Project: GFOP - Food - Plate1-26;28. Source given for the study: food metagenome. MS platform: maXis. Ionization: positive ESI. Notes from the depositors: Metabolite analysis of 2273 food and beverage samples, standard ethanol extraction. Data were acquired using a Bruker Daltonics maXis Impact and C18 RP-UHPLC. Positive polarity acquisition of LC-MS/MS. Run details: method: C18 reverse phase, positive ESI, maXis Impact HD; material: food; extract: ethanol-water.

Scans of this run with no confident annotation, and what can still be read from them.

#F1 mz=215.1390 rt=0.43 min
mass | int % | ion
70.066 | 26.8 | C4H8N+
72.082 | 31.6 | 
85.029 | 58.4 | C4H5O2+
114.066 | 4.6 | 
116.070 | 100.0 | C5H10NO2+ (loss of C5H9NO)
117.071 | 5.9 | 
123.092 | 11.9 | C7H11N2+ (loss of C3H8O3)
125.071 | 29.5 | C6H9N2O+ (loss of C4H10O2)
144.102 | 11.2 | C7H14NO2+ (loss of C3H5NO)
146.071 | 4.9 | 
What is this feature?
Ion C10H19N2O3+, likely [M+H]+ of C10H18N2O3; structure open. Estimated probability 0.78.

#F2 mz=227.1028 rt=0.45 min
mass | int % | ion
70.066 | 28.7 | 
84.045 | 72.8 | C4H6NO+
110.072 | 26.3 | 
114.066 | 54.2 | 
116.070 | 64.1 | C5H10NO2+
122.083 | 38.9 | C7H10N2+•
137.108 | 50.0 | C8H13N2+ (loss of C2H2O4)
142.086 | 41.8 | C7H12NO2+ (loss of C3H3NO2)
151.123 | 100.0 | 
152.081 | 33.5 | 
Best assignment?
Ion C10H15N2O4+, likely [M+H]+ of C10H14N2O4; structure open. Likely class: Carboxylic acids and derivatives. Estimated probability 0.77.

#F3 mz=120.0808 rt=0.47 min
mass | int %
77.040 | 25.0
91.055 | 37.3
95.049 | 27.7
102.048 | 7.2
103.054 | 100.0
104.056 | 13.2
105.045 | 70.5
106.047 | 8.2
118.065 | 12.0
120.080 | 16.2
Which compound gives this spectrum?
The ion is C8H10N+. Possibly formed in the source.

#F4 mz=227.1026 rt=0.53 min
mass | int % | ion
70.066 | 34.4 | 
84.045 | 100.0 | C4H6NO+
110.071 | 17.8 | 
114.067 | 67.2 | 
116.070 | 79.5 | C5H10NO2+
122.084 | 20.0 | C7H10N2+•
137.106 | 16.7 | 
151.088 | 14.3 | 
181.096 | 35.7 | 
209.091 | 15.8 | 
Which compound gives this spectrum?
Ion C10H15N2O4+, likely [M+H]+ of C10H14N2O4; structure open. This scan alone may not settle the call. Estimated probability 0.72.

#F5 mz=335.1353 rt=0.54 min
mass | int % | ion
108.044 | 16.8 | C6H6NO+
110.072 | 22.9 | C5H8N3+
120.081 | 40.6 | C8H10N+
122.062 | 22.6 | 
134.060 | 84.6 | C8H8NO+
147.055 | 100.0 | C8H7N2O+
152.070 | 23.0 | C8H10NO2+
166.087 | 23.2 | C9H12NO2+
254.091 | 15.3 | C11H14N2O5+•
271.118 | 61.2 | 
Which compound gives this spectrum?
Ion C15H19N4O5+, likely [M+H]+ of C15H18N4O5; structure open. Estimated probability 0.74.

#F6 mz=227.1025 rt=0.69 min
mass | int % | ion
70.067 | 69.8 | 
84.045 | 68.5 | C4H6NO+
85.029 | 32.7 | C4H5O2+
86.097 | 34.0 | C5H12N+
116.070 | 100.0 | C5H10NO2+
121.069 | 14.3 | 
136.073 | 13.9 | 
150.104 | 15.9 | 
163.087 | 24.4 | C9H11N2O+ (loss of CH2O2 + H2O)
181.094 | 17.6 | 
Identity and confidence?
Ion C10H15N2O4+, likely [M+H]+ of C10H14N2O4; structure open. Likely class: Carboxylic acids and derivatives. Estimated probability 0.71.

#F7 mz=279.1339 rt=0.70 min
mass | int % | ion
70.067 | 3.7 | 
91.055 | 15.9 | C7H7+
116.070 | 24.9 | C5H10NO2+
119.048 | 17.0 | 
120.052 | 2.9 | 
136.075 | 100.0 | C8H10NO+
137.078 | 8.7 | 
195.114 | 3.1 | 
234.113 | 4.0 | C13H16NO3+ (loss of CH3NO)
277.153 | 4.5 | 
Annotation?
Likely tyrosyl-proline, NC(Cc1ccc(O)cc1)C(=O)N1CCCC1C(=O)O or a close isomer (C14H18N2O4, [M+H]+). This scan alone may not settle the call. Estimated probability 0.89.
Ranked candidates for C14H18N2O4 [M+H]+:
tyrosyl-proline, NC(Cc1ccc(O)cc1)C(=O)N1CCCC1C(=O)O, p=89%
not listed, p=11%

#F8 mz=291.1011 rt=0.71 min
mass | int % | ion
73.012 | 13.3 | 
84.045 | 36.5 | C4H6NO+
102.054 | 4.0 | C4H8NO2+ (*CCC(N)C(=O)O)
105.070 | 10.7 | C8H9+
127.040 | 3.0 | 
130.050 | 13.7 | C5H8NO3+ (*C(=O)CCC(N)C(=O)O)
145.032 | 100.0 | C6H9O2S+ (*C(CSCC=C)C(=O)O)
146.034 | 7.4 | 
147.027 | 2.9 | 
289.157 | 3.5 | 
Identity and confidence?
Likely Glutamyl-S-allylcysteine, C=CCSCC(NC(=O)CCC(N)C(=O)O)C(=O)O (C11H18N2O5S, [M+H]+). Estimated probability 0.82.
Ranked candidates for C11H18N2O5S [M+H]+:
Glutamyl-S-allylcysteine, C=CCSCC(NC(=O)CCC(N)C(=O)O)C(=O)O, p=82%
not listed, p=18%

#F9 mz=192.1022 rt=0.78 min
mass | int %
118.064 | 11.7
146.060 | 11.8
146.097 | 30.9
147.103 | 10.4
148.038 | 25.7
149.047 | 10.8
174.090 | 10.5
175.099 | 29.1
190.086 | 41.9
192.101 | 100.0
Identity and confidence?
The ion is C11H14NO2+. Another ion of the same compound would help confirm this.

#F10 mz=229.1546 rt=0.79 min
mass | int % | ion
70.067 | 11.8 | 
84.082 | 2.8 | 
85.029 | 100.0 | C4H5O2+
86.097 | 11.5 | C5H12N+
116.071 | 20.8 | C5H10NO2+
129.078 | 2.9 | 
144.101 | 11.6 | C7H14NO2+ (loss of C4H7NO)
150.101 | 2.4 | 
173.081 | 5.4 | 
Which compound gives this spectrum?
The ion is C11H21N2O3+. This scan alone may not settle the call. Estimated probability 0.96.

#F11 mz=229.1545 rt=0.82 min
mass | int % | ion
70.067 | 32.1 | 
85.029 | 100.0 | C4H5O2+
86.098 | 28.4 | 
116.071 | 55.5 | C5H10NO2+
117.074 | 3.5 | 
121.075 | 3.3 | 
127.040 | 3.2 | 
144.101 | 9.1 | C7H14NO2+ (loss of C4H7NO)
150.102 | 3.2 | 
173.080 | 4.0 | 
What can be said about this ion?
The ion is C11H21N2O3+. This scan alone may not settle the call. Estimated probability 0.96.

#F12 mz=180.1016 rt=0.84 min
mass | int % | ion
109.075 | 4.9 | 
120.044 | 5.6 | C7H6NO+ (loss of C3H8O)
122.083 | 6.3 | 
138.054 | 35.5 | C7H8NO2+ (loss of C3H6)
139.062 | 30.7 | C7H9NO2+•
140.066 | 5.9 | 
163.123 | 8.4 | 
164.071 | 22.8 | C9H10NO2+ (loss of CH4)
165.080 | 8.4 | 
180.101 | 100.0 | C10H14NO2+ (precursor)
Annotation?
Ion formula probably C10H14NO2+. The call may need more than this one scan. Estimated probability 0.72.

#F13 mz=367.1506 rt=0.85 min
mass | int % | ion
130.066 | 26.2 | C9H8N+
144.081 | 49.4 | C10H10N+
146.059 | 71.1 | 
156.082 | 21.4 | C11H10N+
188.070 | 100.0 | C11H10NO2+
189.074 | 16.7 | 
222.087 | 17.4 | 
229.097 | 31.1 | C13H13N2O2+
332.113 | 22.7 | C17H18NO6+ (loss of H2O + NH3)
349.137 | 17.0 | 
Best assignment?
[M+H]+ of C17H22N2O7; best candidate, uncertain: 1-beta-D-Glucopyranosyl-L-tryptophan, NC(Cc1cn(C2OC(CO)C(O)C(O)C2O)c2ccccc12)C(=O)O. Estimated probability 0.70.
Ranked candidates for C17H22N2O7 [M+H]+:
1-beta-D-Glucopyranosyl-L-tryptophan, NC(Cc1cn(C2OC(CO)C(O)C(O)C2O)c2ccccc12)C(=O)O, p=70%
Tryptophan 2-C-mannoside, NC(Cc1c(C2OC(CO)C(O)C(O)C2O)[nH]c2ccccc12)C(=O)O, p=9%
not listed, p=21%

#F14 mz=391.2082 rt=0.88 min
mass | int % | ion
164.107 | 15.1 | C10H14NO+
188.071 | 8.3 | C11H10NO2+
212.128 | 18.3 | C11H18NO3+
222.087 | 7.7 | 
230.138 | 100.0 | 
231.142 | 11.1 | 
248.149 | 10.3 | C11H22NO5+
307.165 | 33.5 | C16H23N2O4+ (loss of CH8O4)
355.186 | 36.5 | C17H27N2O6+ (loss of 2 H2O)
373.197 | 8.1 | C17H29N2O7+ (loss of H2O)
What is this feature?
Ion C17H31N2O8+, likely [M+H]+ of C17H30N2O8; structure open. Likely class: Carboxylic acids and derivatives. Estimated probability 0.93.
Ranked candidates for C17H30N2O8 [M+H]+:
CC(C)CC(NCC(=O)C(O)C(O)C(O)CO)C(=O)N1CCCC1C(=O)O (in silico), p=17%
CCC(C)C(NCC(=O)C(O)C(O)C(O)CO)C(=O)N1CCCC1C(=O)O (in silico), p=3%
not listed, p=80%

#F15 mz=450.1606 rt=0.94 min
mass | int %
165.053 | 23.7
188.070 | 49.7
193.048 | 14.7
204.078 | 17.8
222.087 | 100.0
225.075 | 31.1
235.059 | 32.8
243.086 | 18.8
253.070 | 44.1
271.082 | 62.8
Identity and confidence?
Unknown.

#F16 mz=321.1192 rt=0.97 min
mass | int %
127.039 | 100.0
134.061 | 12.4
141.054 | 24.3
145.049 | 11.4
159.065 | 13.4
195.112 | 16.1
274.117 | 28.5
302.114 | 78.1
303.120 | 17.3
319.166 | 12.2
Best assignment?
Precursor loses C6H10O5 to 159.065. Low-mass fragments fit 159.065 C7H11O4+, 141.054 C7H9O3+, 127.039 C6H7O3+.

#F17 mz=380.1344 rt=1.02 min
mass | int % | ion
111.045 | 14.9 | C6H7O2+
127.039 | 8.7 | C6H7O3+
176.070 | 15.5 | C10H10NO2+
204.074 | 9.8 | 
205.051 | 13.7 | 
222.086 | 23.0 | 
236.093 | 55.3 | 
254.102 | 100.0 | C12H16NO5+
255.107 | 10.1 | 
380.135 | 9.4 | C18H22NO8+ (precursor)
Identity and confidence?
Ion formula probably C18H22NO8+. Estimated probability 0.74.

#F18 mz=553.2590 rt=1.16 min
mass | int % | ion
229.154 | 38.1 | C11H21N2O3+
230.139 | 54.0 | C11H20NO4+
291.099 | 21.2 | 
307.164 | 100.0 | 
309.182 | 28.3 | C16H25N2O4+
355.185 | 38.6 | C17H27N2O6+
373.197 | 50.1 | C17H29N2O7+
392.194 | 44.0 | C20H28N2O6+•
517.239 | 56.9 | C23H37N2O11+ (loss of 2 H2O)
535.249 | 28.1 | C23H39N2O12+ (loss of H2O)
Annotation?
Ion formula probably C23H41N2O13+. Estimated probability 0.52.

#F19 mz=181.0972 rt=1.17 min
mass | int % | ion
109.077 | 12.6 | C6H9N2+ (loss of C3H4O2)
121.075 | 72.6 | C7H9N2+ (loss of C2H4O2)
122.083 | 29.5 | C7H10N2+•
133.076 | 100.0 | C8H9N2+ (loss of CH4O2)
134.077 | 6.6 | 
135.094 | 18.2 | 
145.078 | 8.2 | 
151.060 | 8.1 | 
153.101 | 5.6 | 
163.086 | 9.5 | C9H11N2O+ (loss of H2O)
Annotation?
Ion formula probably C9H13N2O2+. The call may need more than this one scan. Estimated probability 0.83.

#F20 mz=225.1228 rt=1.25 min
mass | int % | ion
84.083 | 10.0 | 
105.070 | 10.7 | C8H9+
116.073 | 11.2 | 
134.096 | 100.0 | C9H12N+ (loss of C2H5NO3)
135.093 | 13.3 | 
153.102 | 25.7 | C8H13N2O+ (loss of C3H4O2)
161.107 | 28.1 | C10H13N2+ (loss of CH2O2 + H2O)
189.080 | 9.8 | 
209.163 | 10.0 | 
210.075 | 16.6 | 
What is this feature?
The ion is C11H17N2O3+. This scan alone may not settle the call. Estimated probability 0.95.

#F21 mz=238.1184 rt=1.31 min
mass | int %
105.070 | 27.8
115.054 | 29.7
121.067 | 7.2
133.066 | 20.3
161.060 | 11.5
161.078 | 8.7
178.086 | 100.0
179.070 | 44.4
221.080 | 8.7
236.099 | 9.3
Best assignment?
Tentative formulas, best first: C11H16N3O3+ (score 0.59, explains 62%). Top candidate: [M+H]+ of C11H15N3O3. Assuming C11H16N3O3+: assigned ions: 179.070 C10H11O3+, 178.086 C10H12NO2+, 161.060 C10H9O2+, 115.054 C9H7+, 105.070 C8H9+.

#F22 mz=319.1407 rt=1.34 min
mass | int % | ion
110.071 | 56.1 | C5H8N3+
122.060 | 100.0 | C7H8NO+
136.075 | 73.1 | C8H10NO+
156.077 | 46.4 | C6H10N3O2+
164.072 | 17.5 | 
231.124 | 56.7 | C12H15N4O+ (loss of C3H4O3)
245.138 | 21.4 | 
277.130 | 23.9 | C13H17N4O3+ (loss of C2H2O)
302.114 | 40.9 | C15H16N3O4+ (loss of NH3)
317.150 | 19.7 | 
Annotation?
Ion formula probably C15H19N4O4+. Likely class: Carboxylic acids and derivatives. Estimated probability 0.67.

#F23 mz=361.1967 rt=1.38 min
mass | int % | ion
110.073 | 6.4 | 
127.037 | 12.6 | 
164.105 | 11.2 | 
182.119 | 12.7 | 
184.095 | 6.4 | 
200.128 | 100.0 | C10H18NO3+
201.131 | 10.0 | 
218.138 | 24.9 | C10H20NO4+
307.165 | 28.7 | C16H23N2O4+ (loss of 3 H2O)
325.174 | 12.9 | 
What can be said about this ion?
Ion formula probably C16H29N2O7+. This scan alone may not settle the call. Estimated probability 0.86.

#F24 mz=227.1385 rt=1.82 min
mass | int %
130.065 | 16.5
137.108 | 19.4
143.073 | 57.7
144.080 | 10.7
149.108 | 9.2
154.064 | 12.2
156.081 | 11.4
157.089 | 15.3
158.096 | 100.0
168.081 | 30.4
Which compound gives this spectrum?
Ion formula probably C11H19N2O3+. The call may need more than this one scan.

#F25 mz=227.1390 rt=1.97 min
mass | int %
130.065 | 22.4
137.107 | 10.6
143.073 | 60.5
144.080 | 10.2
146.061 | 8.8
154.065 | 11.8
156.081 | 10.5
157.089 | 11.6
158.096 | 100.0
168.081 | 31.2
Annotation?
Ion formula probably C11H19N2O3+. The call may need more than this one scan.

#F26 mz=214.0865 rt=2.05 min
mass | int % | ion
130.067 | 4.7 | 
142.064 | 6.6 | 
144.079 | 9.6 | 
154.066 | 37.6 | C11H8N+ (loss of C2H4O2)
155.067 | 8.4 | 
167.073 | 32.5 | C12H9N+•
168.080 | 100.0 | C12H10N+ (loss of CH2O2)
169.084 | 16.4 | 
170.093 | 4.7 | 
196.078 | 4.9 | 
Identity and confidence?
Ion formula probably C13H12NO2+. Another ion of the same compound would help confirm this. Estimated probability 0.88.

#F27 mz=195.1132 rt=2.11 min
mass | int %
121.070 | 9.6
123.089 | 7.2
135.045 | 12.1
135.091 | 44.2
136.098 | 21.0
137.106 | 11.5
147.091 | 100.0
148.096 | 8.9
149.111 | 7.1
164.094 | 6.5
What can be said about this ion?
Ion formula probably C10H15N2O2+. The call may need more than this one scan.

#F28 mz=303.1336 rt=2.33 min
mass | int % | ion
195.092 | 100.0 | C13H11N2+
196.097 | 15.3 | 
206.087 | 9.2 | 
207.093 | 8.3 | 
224.093 | 6.1 | 
225.101 | 7.5 | 
267.113 | 7.1 | C16H15N2O2+ (loss of 2 H2O)
285.124 | 34.2 | C16H17N2O3+ (loss of H2O)
286.122 | 5.7 | 
303.133 | 14.2 | C16H19N2O4+ (precursor)
Annotation?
[M+H]+ of C16H18N2O4; best candidate, uncertain: Aspergillspin B, OCC(O)C(O)CC(O)c1nccc2c1[nH]c1ccccc12. Estimated probability 0.63.
Ranked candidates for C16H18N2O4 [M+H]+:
Aspergillspin B, OCC(O)C(O)CC(O)c1nccc2c1[nH]c1ccccc12, p=63%
not listed, p=37%

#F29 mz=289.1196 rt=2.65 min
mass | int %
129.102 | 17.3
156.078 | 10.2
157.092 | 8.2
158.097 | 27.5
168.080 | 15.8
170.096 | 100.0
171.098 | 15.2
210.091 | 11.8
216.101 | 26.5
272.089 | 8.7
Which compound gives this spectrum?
Low-mass fragments fit 170.096 C12H12N+, 129.102 C6H13N2O+.

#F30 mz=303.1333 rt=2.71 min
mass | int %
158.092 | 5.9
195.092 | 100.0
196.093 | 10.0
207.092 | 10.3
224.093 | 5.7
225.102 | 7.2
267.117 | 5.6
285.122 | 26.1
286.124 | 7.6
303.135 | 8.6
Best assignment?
Precursor loses H2O to 285.122. Tentative formulas, best first: C16H19N2O4+ (score 0.75, explains 39%). Top candidate: [M+H]+ of C16H18N2O4. Assuming C16H19N2O4+: fragments: 225.102 C14H13N2O+, 207.092 C14H11N2+, 195.092 C13H11N2+.

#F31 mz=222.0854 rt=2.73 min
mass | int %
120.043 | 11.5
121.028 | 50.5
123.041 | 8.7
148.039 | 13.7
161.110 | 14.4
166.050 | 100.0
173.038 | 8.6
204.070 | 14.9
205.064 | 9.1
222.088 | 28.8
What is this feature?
No confident match or formula.

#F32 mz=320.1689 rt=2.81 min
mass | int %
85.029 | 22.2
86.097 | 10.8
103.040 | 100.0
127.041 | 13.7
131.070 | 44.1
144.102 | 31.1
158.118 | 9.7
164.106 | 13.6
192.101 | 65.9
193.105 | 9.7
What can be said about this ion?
Low-mass fragments fit 131.070 C6H11O3+, 85.029 C4H5O2+.

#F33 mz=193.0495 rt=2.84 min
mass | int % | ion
109.065 | 6.5 | C7H9O+ (loss of C3O3)
121.076 | 6.7 | 
135.091 | 13.4 | 
136.100 | 10.6 | 
137.060 | 29.9 | C8H9O2+ (loss of C2O2)
147.092 | 34.4 | 
149.106 | 6.2 | 
165.054 | 100.0 | C9H9O3+ (loss of CO)
166.059 | 7.5 | 
193.049 | 37.5 | C10H9O4+ (precursor)
What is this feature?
Ion formula probably C10H9O4+. The call may need more than this one scan. Estimated probability 0.84.

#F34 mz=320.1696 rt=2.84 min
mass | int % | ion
85.031 | 21.5 | 
98.096 | 11.5 | C6H12N+
103.039 | 100.0 | C4H7O3+
116.108 | 14.1 | C6H14NO+
127.038 | 14.8 | 
131.071 | 42.4 | C6H11O3+
143.118 | 14.4 | 
144.102 | 27.2 | C7H14NO2+
192.101 | 33.7 | C11H14NO2+
318.142 | 11.2 | 
What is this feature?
Ion C14H26NO7+, likely [M+H]+ of C14H25NO7; structure open. This scan alone may not settle the call. Estimated probability 0.82.
